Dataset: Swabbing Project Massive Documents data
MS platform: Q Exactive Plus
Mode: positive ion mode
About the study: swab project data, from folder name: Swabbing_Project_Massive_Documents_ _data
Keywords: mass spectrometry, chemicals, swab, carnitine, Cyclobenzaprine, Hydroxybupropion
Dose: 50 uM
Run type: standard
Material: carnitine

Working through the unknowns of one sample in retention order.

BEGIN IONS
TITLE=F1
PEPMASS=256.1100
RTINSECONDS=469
57.071 100 C4H9+
83.086 43 C6H11+
85.869 32
88.076 79 C4H10NO+
102.092 51 C5H12NO+
183.881 30
END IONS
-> Best ion formula, uncertain: C13H19ClNO2+. This scan alone may not settle the call.

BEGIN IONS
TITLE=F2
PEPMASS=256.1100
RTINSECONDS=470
55.055 41 C4H7+
57.071 43 C4H9+
69.071 45 C5H9+
71.086 47 C5H11+
74.061 48 C3H8NO+
79.055 39 C6H7+
83.086 47 C6H11+
88.076 100 C4H10NO+
95.086 43 C7H11+
102.092 83 C5H12NO+
138.024 48 C8H7Cl+•
END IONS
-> Best ion formula, uncertain: C13H19ClNO2+. This scan alone may not settle the call.

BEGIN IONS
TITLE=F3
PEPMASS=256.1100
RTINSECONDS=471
55.055 61 C4H7+
57.071 100 C4H9+
61.905 44
67.055 59 C5H7+
69.071 63 C5H9+
71.086 76 C5H11+
81.071 49 C6H9+
85.102 57 C6H13+
85.891 42
88.076 76 C4H10NO+
93.070 42 C7H9+
95.086 58 C7H11+
102.091 55 C5H12NO+
107.927 41
109.101 59 C8H13+
134.127 48
200.092 43
END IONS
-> Best ion formula, uncertain: C13H19ClNO2+. This scan alone may not settle the call.

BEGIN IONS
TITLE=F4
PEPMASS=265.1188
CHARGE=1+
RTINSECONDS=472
55.055 49 C4H7+
67.055 52 C5H7+
81.070 45 C6H9+
83.050 52 C5H7O+
83.086 36 C6H11+
85.065 39 C5H9O+
93.070 75 C7H9+
95.050 58 C6H7O+
95.086 64 C7H11+
99.044 100 C5H7O2+
105.070 47 C8H9+
109.065 36 C7H9O+
121.065 37 C8H9O+
135.081 75 C9H11O+
145.065 34 C10H9O+
173.061 36 C11H9O2+ (loss of C2H8N2O2)
205.123 53
247.133 56
END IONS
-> Composition C13H17N2O4+; not identified further. This scan alone may not settle the call.

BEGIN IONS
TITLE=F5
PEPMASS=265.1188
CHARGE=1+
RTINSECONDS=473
55.055 57 C4H7+
67.055 73 C5H7+
69.070 58 C5H9+
71.050 60 C4H7O+
71.086 56 C5H11+
81.070 88 C6H9+
91.055 48 C7H7+
93.070 100 C7H9+
95.086 83 C7H11+
99.045 64 C5H7O2+
107.086 68 C8H11+
109.065 99 C7H9O+
119.086 68 C9H11+
121.102 82 C9H13+
135.081 50 C9H11O+
137.096 51 C9H13O+
205.122 59
247.133 86
END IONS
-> Composition C13H17N2O4+; not identified further. This scan alone may not settle the call.

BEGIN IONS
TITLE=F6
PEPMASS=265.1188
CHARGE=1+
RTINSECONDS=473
55.055 66 C4H7+
67.055 58 C5H7+
69.071 42 C5H9+
71.050 43 C4H7O+
81.070 65 C6H9+
83.086 40 C6H11+
85.065 42 C5H9O+
93.070 83 C7H9+
95.086 65 C7H11+
99.045 75 C5H7O2+
105.070 59 C8H9+
109.065 51 C7H9O+
119.086 44 C9H11+
121.101 41 C9H13+
135.080 45 C9H11O+
147.081 39 C10H11O+
161.096 54 C11H13O+
247.132 100
END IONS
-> Composition C13H17N2O4+; not identified further. This scan alone may not settle the call.

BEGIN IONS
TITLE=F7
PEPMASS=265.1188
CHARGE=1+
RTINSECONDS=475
57.071 45 C4H9+
67.055 59 C5H7+
69.071 52 C5H9+
81.070 100 C6H9+
85.065 44 C5H9O+
91.055 49 C7H7+
93.070 98 C7H9+
95.050 42 C6H7O+
95.086 99 C7H11+
99.045 73 C5H7O2+
105.070 43 C8H9+
109.065 69 C7H9O+
119.085 51 C9H11+
121.065 42 C8H9O+
121.102 59 C9H13+
135.081 51 C9H11O+
135.117 43 C10H15+
247.133 76
END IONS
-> Best ion formula, uncertain: C13H17N2O4+. The call may need more than this one scan.

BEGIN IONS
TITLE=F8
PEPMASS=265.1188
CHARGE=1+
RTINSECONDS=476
67.055 56 C5H7+
69.070 51 C5H9+
81.071 66 C6H9+
83.050 50 C5H7O+
85.065 44 C5H9O+
93.070 100 C7H9+
95.086 67 C7H11+
99.045 82 C5H7O2+
107.086 53 C8H11+
119.086 52 C9H11+
121.065 50 C8H9O+
121.102 47 C9H13+
123.081 47 C8H11O+
135.081 56 C9H11O+
145.101 48 C11H13+
159.117 52 C12H15+
247.133 82
247.170 54
END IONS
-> Composition C13H17N2O4+; not identified further. This scan alone may not settle the call.

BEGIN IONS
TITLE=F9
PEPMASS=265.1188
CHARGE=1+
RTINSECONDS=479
55.055 56 C4H7+
57.071 42 C4H9+
67.055 46 C5H7+
71.050 42 C4H7O+
81.070 92 C6H9+
85.065 40 C5H9O+
93.070 56 C7H9+
95.086 73 C7H11+
97.065 41 C6H9O+
99.044 100 C5H7O2+
107.086 52 C8H11+
123.080 51 C8H11O+
131.085 43 C10H11+
133.101 43 C10H13+
135.081 50 C9H11O+
159.117 48 C12H15+
205.122 62
247.133 87
END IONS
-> Composition C13H17N2O4+; not identified further. This scan alone may not settle the call.

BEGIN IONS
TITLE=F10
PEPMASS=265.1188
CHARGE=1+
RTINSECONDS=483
55.055 69 C4H7+
67.055 65 C5H7+
69.071 58 C5H9+
79.055 51 C6H7+
81.070 85 C6H9+
85.065 62 C5H9O+
93.070 100 C7H9+
95.086 68 C7H11+
99.044 96 C5H7O2+
105.070 68 C8H9+
109.065 55 C7H9O+
109.101 60 C8H13+
119.086 53 C9H11+
121.101 69 C9H13+
135.080 91 C9H11O+
145.101 60 C11H13+
159.117 54 C12H15+
247.133 64
END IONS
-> Composition C13H17N2O4+; not identified further. This scan alone may not settle the call.

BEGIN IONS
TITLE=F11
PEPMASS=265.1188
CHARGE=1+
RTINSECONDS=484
55.055 58 C4H7+
67.055 66 C5H7+
81.070 81 C6H9+
93.070 85 C7H9+
95.050 70 C6H7O+
95.086 80 C7H11+
97.065 57 C6H9O+
99.045 100 C5H7O2+
107.086 60 C8H11+
109.065 49 C7H9O+
119.086 56 C9H11+
121.101 67 C9H13+
123.081 68 C8H11O+
135.081 50 C9H11O+
187.112 50
205.122 88
229.122 46
247.133 58
END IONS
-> Composition C13H17N2O4+; not identified further. This scan alone may not settle the call.

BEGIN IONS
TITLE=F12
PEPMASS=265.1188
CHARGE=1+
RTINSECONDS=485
67.055 56 C5H7+
69.071 55 C5H9+
81.071 87 C6H9+
85.065 39 C5H9O+
93.070 90 C7H9+
95.050 40 C6H7O+
95.086 64 C7H11+
99.045 100 C5H7O2+
105.070 40 C8H9+
107.086 39 C8H11+
109.065 50 C7H9O+
121.101 50 C9H13+
123.081 49 C8H11O+
135.080 40 C9H11O+
159.117 44 C12H15+
205.122 48
207.102 40 C12H15O3+ (loss of CH2N2O)
247.133 88
END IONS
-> Composition C13H17N2O4+; not identified further. This scan alone may not settle the call.

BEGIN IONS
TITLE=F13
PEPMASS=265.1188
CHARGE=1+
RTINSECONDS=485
55.055 52 C4H7+
57.071 54 C4H9+
67.055 54 C5H7+
69.070 43 C5H9+
81.070 65 C6H9+
85.065 55 C5H9O+
93.070 100 C7H9+
95.050 62 C6H7O+
95.086 68 C7H11+
99.044 77 C5H7O2+
107.086 60 C8H11+
109.065 55 C7H9O+
119.086 57 C9H11+
121.101 45 C9H13+
135.081 53 C9H11O+
205.122 44
219.138 43
247.133 91
END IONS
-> Composition C13H17N2O4+; not identified further. This scan alone may not settle the call.

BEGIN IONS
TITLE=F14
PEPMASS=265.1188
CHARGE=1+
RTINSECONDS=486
55.055 40 C4H7+
67.055 64 C5H7+
81.071 83 C6H9+
85.065 39 C5H9O+
93.070 100 C7H9+
95.050 72 C6H7O+
95.086 80 C7H11+
97.065 49 C6H9O+
99.045 75 C5H7O2+
105.070 38 C8H9+
107.086 52 C8H11+
119.086 54 C9H11+
121.065 59 C8H9O+
121.101 81 C9H13+
123.081 42 C8H11O+
161.096 39 C11H13O+
187.113 43
205.124 49
END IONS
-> Composition C13H17N2O4+; not identified further. This scan alone may not settle the call.

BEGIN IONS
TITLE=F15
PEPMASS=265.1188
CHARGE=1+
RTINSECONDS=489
67.055 47 C5H7+
69.071 44 C5H9+
81.070 79 C6H9+
93.070 100 C7H9+
95.049 75 C6H7O+
95.086 77 C7H11+
99.044 94 C5H7O2+
105.070 49 C8H9+
109.065 71 C7H9O+
109.102 49 C8H13+
121.065 55 C8H9O+
123.081 48 C8H11O+
135.117 43 C10H15+
137.096 42 C9H13O+
145.101 45 C11H13+
205.123 52
247.132 87
247.170 50
END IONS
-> Composition C13H17N2O4+; not identified further. This scan alone may not settle the call.

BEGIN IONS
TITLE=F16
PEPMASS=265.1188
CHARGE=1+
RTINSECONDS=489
67.055 63 C5H7+
81.070 83 C6H9+
93.070 100 C7H9+
95.050 42 C6H7O+
95.086 75 C7H11+
99.045 82 C5H7O2+
107.085 58 C8H11+
109.065 48 C7H9O+
109.102 42 C8H13+
121.101 52 C9H13+
123.080 47 C8H11O+
123.117 46 C9H15+
133.102 43 C10H13+
145.101 51 C11H13+
147.080 55 C10H11O+
189.091 41 C12H13O2+ (loss of CH4N2O2)
205.123 65
247.134 68
END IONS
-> Composition C13H17N2O4+; not identified further. This scan alone may not settle the call.

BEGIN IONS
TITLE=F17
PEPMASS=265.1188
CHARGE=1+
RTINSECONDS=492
55.055 50 C4H7+
79.055 41 C6H7+
81.070 69 C6H9+
83.050 46 C5H7O+
85.065 56 C5H9O+
93.070 73 C7H9+
95.086 81 C7H11+
99.044 100 C5H7O2+
105.071 66 C8H9+
107.086 56 C8H11+
109.065 49 C7H9O+
121.101 66 C9H13+
135.081 48 C9H11O+
159.117 46 C12H15+
187.111 47
205.087 49 C12H13O3+ (loss of CH4N2O)
205.122 52
247.133 82
END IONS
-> Composition C13H17N2O4+; not identified further. This scan alone may not settle the call.

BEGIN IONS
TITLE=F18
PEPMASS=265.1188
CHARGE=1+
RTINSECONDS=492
55.055 49 C4H7+
57.071 66 C4H9+
67.055 72 C5H7+
71.050 58 C4H7O+
81.070 87 C6H9+
93.071 100 C7H9+
95.050 74 C6H7O+
95.086 78 C7H11+
99.045 64 C5H7O2+
107.086 53 C8H11+
109.065 72 C7H9O+
109.102 84 C8H13+
121.065 56 C8H9O+
121.101 66 C9H13+
123.081 72 C8H11O+
145.102 53 C11H13+
205.122 66
247.134 83
END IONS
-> Composition C13H17N2O4+; not identified further. This scan alone may not settle the call.

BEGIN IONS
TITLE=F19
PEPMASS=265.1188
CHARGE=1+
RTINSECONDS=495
69.071 45 C5H9+
71.050 47 C4H7O+
79.055 69 C6H7+
81.071 57 C6H9+
85.065 46 C5H9O+
93.071 100 C7H9+
95.086 87 C7H11+
97.065 58 C6H9O+
99.045 91 C5H7O2+
101.060 49 C5H9O2+
107.086 60 C8H11+
121.102 55 C9H13+
131.085 44 C10H11+
159.117 57 C12H15+
187.112 48
205.122 47
207.103 47 C12H15O3+ (loss of CH2N2O)
247.132 81
END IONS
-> Composition C13H17N2O4+; not identified further. This scan alone may not settle the call.

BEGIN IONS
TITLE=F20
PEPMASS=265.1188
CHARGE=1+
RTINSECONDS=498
67.055 57 C5H7+
71.050 40 C4H7O+
81.071 86 C6H9+
85.065 44 C5H9O+
91.055 58 C7H7+
93.070 75 C7H9+
95.050 71 C6H7O+
95.086 58 C7H11+
99.044 100 C5H7O2+
109.065 48 C7H9O+
121.102 66 C9H13+
137.096 47 C9H13O+
145.102 39 C11H13+
147.081 43 C10H11O+
205.123 68
229.123 42
247.133 96
247.171 40
END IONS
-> Composition C13H17N2O4+; not identified further. This scan alone may not settle the call.

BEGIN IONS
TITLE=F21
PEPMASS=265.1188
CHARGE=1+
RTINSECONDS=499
55.055 62 C4H7+
67.055 60 C5H7+
81.070 100 C6H9+
85.065 73 C5H9O+
93.070 100 C7H9+
95.049 58 C6H7O+
95.086 65 C7H11+
99.045 88 C5H7O2+
107.086 49 C8H11+
109.065 58 C7H9O+
109.101 60 C8H13+
119.086 62 C9H11+
121.102 75 C9H13+
123.081 53 C8H11O+
137.096 55 C9H13O+
145.101 50 C11H13+
205.122 61
247.133 98
END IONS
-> Composition C13H17N2O4+; not identified further. This scan alone may not settle the call.

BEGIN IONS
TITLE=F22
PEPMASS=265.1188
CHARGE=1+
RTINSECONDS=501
55.055 36 C4H7+
81.070 100 C6H9+
85.065 41 C5H9O+
93.070 86 C7H9+
95.050 44 C6H7O+
95.086 45 C7H11+
99.044 63 C5H7O2+
105.070 61 C8H9+
109.065 52 C7H9O+
121.065 46 C8H9O+
121.101 67 C9H13+
131.086 37 C10H11+
135.081 55 C9H11O+
147.080 41 C10H11O+
189.091 40 C12H13O2+ (loss of CH4N2O2)
207.102 37 C12H15O3+ (loss of CH2N2O)
247.133 72
247.170 52
END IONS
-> Composition C13H17N2O4+; not identified further. This scan alone may not settle the call.

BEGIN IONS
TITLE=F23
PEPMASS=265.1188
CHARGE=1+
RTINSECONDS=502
69.070 41 C5H9+
79.055 41 C6H7+
81.071 63 C6H9+
91.055 41 C7H7+
93.070 85 C7H9+
95.050 45 C6H7O+
95.086 69 C7H11+
99.045 69 C5H7O2+
105.071 41 C8H9+
107.086 48 C8H11+
109.065 54 C7H9O+
109.101 40 C8H13+
121.102 67 C9H13+
135.080 43 C9H11O+
147.080 41 C10H11O+
159.117 46 C12H15+
205.123 52
247.133 100
END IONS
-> Composition C13H17N2O4+; not identified further. This scan alone may not settle the call.

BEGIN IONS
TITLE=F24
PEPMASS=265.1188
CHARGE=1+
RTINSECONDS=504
67.055 62 C5H7+
71.086 53 C5H11+
79.055 61 C6H7+
81.070 50 C6H9+
85.065 65 C5H9O+
91.054 63 C7H7+
93.070 100 C7H9+
95.050 57 C6H7O+
95.086 75 C7H11+
99.045 97 C5H7O2+
107.086 71 C8H11+
109.065 55 C7H9O+
119.086 85 C9H11+
135.081 60 C9H11O+
147.081 66 C10H11O+
205.123 82
247.133 89
247.168 54
END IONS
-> Composition C13H17N2O4+; not identified further. This scan alone may not settle the call.

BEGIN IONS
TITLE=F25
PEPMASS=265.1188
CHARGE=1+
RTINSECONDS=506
71.050 67 C4H7O+
81.070 97 C6H9+
85.065 68 C5H9O+
91.055 64 C7H7+
93.071 71 C7H9+
99.045 57 C5H7O2+
105.070 81 C8H9+
107.086 76 C8H11+
109.065 78 C7H9O+
121.101 90 C9H13+
131.086 57 C10H11+
133.101 56 C10H13+
135.080 57 C9H11O+
135.117 51 C10H15+
137.096 60 C9H13O+
161.096 52 C11H13O+
205.123 62
247.133 100
END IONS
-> Composition C13H17N2O4+; not identified further. This scan alone may not settle the call.
